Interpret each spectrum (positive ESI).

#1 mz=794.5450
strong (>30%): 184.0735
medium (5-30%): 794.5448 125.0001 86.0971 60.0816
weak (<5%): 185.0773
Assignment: Small ions: 86.0971 C5H12N+, 60.0816 C3H10N+. RT 351 s.

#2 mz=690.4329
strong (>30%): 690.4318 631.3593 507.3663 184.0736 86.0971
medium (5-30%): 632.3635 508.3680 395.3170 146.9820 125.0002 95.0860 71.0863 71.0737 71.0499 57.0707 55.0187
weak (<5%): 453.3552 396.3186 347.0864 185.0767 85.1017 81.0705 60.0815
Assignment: Ion formula probably C33H66NNaO10P+. Confidence 0.54. RT 156 s.

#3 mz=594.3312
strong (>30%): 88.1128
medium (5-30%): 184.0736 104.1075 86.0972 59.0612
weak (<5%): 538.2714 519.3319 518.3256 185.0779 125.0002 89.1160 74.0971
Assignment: Small ions: 104.1075 C5H14NO+, 88.1128 C5H14N+, 86.0972 C5H12N+, 59.0612 C2H7N2+. Commonly read as 104.1075 (choline), though other structures fit. RT 61 s.

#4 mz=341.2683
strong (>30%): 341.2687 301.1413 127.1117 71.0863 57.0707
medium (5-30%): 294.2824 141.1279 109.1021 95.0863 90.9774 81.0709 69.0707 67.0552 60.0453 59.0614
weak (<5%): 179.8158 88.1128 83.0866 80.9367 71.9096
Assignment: Ion formula C20H37O4+; adduct and structure open. Confidence 0.99. RT 313 s.

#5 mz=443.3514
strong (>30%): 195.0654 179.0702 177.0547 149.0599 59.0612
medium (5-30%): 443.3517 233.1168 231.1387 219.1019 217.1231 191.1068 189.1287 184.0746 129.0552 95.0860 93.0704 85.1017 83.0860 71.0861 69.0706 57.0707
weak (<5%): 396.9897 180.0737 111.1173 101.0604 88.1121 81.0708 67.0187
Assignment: Small ions: 95.0860 C7H11+, 93.0704 C7H9+, 85.1017 C6H13+, 83.0860 C6H11+, 71.0861 C5H11+, 69.0706 C5H9+, 59.0612 C2H7N2+, 57.0707 C4H9+. RT 255 s.

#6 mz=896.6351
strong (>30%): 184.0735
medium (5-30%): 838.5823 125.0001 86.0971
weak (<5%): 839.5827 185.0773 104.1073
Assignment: Main product ions: 125.0001 C2H6O4P+, 86.0971 C5H12N+. [M+H]+ of C50H90NO10P; a weak lead is CCCCCc1oc(CCCCCCCCCCCCC(=O)OC(COC(=O)CCCCCCCC=CCC2OC2CCCCC)COP(=O)([O-])OCC[N+](C)(C)C)c(C)c1C or something close to it. Likely class: Glycerophospholipids. Confidence 0.51. RT 159 s.

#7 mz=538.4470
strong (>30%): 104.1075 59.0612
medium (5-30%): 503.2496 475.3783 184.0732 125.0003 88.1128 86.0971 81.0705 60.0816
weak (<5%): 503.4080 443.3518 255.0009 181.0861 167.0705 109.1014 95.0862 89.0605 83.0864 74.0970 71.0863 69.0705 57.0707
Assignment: Small ions: 104.1075 C5H14NO+, 88.1128 C5H14N+, 86.0971 C5H12N+, 81.0705 C6H9+, 60.0816 C3H10N+, 59.0612 C2H7N2+. Commonly read as 104.1075 (choline), though other structures fit. RT 214 s.

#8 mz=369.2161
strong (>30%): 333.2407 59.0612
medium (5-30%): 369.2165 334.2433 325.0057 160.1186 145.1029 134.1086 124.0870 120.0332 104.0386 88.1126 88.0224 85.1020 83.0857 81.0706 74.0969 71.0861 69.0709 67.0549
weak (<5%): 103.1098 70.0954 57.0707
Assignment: Ion C19H35ClNaO3+, likely [M+Na]+ of C19H35ClO3; structure open. This scan alone may not settle the call. Confidence 0.86. RT 116 s.

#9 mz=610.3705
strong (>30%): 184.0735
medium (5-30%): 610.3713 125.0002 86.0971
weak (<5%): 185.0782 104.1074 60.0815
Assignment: Main product ions: 125.0002 C2H6O4P+, 104.1074 C5H14NO+, 86.0971 C5H12N+. Tentatively the lipid PC 21:1;O2 (C29H56NO10P, [M+H]+). Confidence 0.97. RT 91 s.

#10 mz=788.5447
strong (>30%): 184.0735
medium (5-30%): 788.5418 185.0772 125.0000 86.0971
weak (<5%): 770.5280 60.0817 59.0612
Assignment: Fragments: 125.0000 C2H6O4P+, 86.0971 C5H12N+. Likely the lipid PS 36:2 (C42H78NO10P, [M+H]+). Confidence 0.85. RT 160 s.

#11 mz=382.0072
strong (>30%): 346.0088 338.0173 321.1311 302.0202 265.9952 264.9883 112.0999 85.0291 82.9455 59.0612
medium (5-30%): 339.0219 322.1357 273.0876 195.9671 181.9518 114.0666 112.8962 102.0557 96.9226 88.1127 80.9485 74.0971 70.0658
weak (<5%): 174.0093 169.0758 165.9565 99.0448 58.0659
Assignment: Small ions: 102.0557 C4H8NO2+, 88.1127 C5H14N+, 85.0291 C4H5O2+, 74.0971 C4H12N+, 70.0658 C4H8N+, 59.0612 C2H7N2+. RT 44 s.

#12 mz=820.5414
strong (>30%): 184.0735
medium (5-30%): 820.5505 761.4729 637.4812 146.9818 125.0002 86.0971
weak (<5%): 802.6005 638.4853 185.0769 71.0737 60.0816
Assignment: Ion formula probably C44H80NNaO9P+. Another ion of the same compound would help confirm this. Confidence 0.73. RT 210 s.

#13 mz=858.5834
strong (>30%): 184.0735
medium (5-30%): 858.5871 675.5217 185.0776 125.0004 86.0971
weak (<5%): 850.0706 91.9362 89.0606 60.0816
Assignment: Assigned ions: 675.5217 C41H71O7+, 125.0004 C2H6O4P+, 86.0971 C5H12N+. Ion C46H85NO11P+, likely [M+H]+ of C46H84NO11P; structure open. Likely class: Glycerophospholipids. Confidence 0.78. RT 178 s.
Ranked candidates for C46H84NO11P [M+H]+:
  5% CCC=CCC(C=CC1C2CC(OO2)C1CC=CCCCC(=O)OC(COCCCCCCCCCCCCCCCCCC)COP(=O)([O-])OCC[N+](C)(C)C)OO
  4% CCCCCCCCCCCCCCCCCC(=O)OCC(COP(=O)([O-])OCC[N+](C)(C)C)OC(=O)CCCC=CCC1C(O)CC(=O)C1C=CC(O)CCCCC
  91% something else

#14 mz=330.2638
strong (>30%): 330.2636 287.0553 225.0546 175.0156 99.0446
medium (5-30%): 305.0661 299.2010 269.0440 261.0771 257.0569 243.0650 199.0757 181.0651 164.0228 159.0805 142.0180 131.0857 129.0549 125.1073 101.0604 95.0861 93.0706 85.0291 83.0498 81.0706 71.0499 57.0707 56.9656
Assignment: Peaks explained: 99.0446 C5H7O2+, 85.0291 C4H5O2+. Ion formula probably C18H36NO4+. Much of the strong signal is not assigned to this ion. RT 52 s.

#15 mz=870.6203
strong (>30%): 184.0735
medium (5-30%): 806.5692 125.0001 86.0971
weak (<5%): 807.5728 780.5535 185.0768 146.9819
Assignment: Fragment formulas: 806.5692 C46H81NO8P+, 780.5535 C44H79NO8P+, 125.0001 C2H6O4P+, 86.0971 C5H12N+. Likely the lipid PC 40:4;O2 (C48H88NO10P, [M+H]+). Confidence 0.89. RT 359 s.

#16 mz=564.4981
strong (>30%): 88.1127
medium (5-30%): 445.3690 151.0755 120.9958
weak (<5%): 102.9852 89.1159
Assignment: Ion formula probably C35H66NO4+. Confidence 0.58. RT 359 s.

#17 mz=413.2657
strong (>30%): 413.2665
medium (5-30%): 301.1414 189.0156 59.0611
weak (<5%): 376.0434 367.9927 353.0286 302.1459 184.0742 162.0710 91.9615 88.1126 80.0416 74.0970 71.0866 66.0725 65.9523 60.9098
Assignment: Small ions: 88.1126 C5H14N+, 74.0970 C4H12N+, 71.0866 C5H11+, 59.0611 C2H7N2+. RT 307 s.

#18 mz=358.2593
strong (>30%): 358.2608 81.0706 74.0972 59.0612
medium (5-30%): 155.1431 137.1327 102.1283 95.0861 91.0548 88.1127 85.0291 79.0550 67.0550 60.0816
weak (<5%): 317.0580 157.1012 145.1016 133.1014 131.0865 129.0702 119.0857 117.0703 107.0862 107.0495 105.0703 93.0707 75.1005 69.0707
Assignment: Ion formula probably C19H36NO5+. Another ion of the same compound would help confirm this. Confidence 0.79. RT 49 s.

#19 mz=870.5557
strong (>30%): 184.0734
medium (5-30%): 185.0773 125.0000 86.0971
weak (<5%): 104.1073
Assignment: Peaks explained: 125.0000 C2H6O4P+, 86.0971 C5H12N+. Ion formula probably C46H81NO12P+. Likely class: Glycerophospholipids. Confidence 0.76. RT 248 s.
Ranked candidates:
  15% CCCCCC(O)C=CC1C(=O)CC(O)C1CCCCCCC(=O)OC(COC(=O)CCCCCCCCc1oc(CCC)c(C)c1C)COP(=O)(O)OCC[N+](C)(C)C as [M+H]+
  8% CCCCCC(O)C=CC1C(=O)CC(O)C1CCCCCCC(=O)OCC(COP(=O)(O)OCC[N+](C)(C)C)OC(=O)CCCCCCCCc1oc(CCC)c(C)c1C as [M+H]+
  3% CCC=CCC(C=CC1C2CC(OO2)C1CC=CCCCC(=O)OC(COC(=O)CCCCCCCC=CCCCCCCCC)COP(=O)([O-])OCC[N+](C)(C)C)OO as [M+H]+
  74% something else

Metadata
Organism: Homo sapiens
Extract: chloroform/methanol (2:1)
Material: plasma
Project: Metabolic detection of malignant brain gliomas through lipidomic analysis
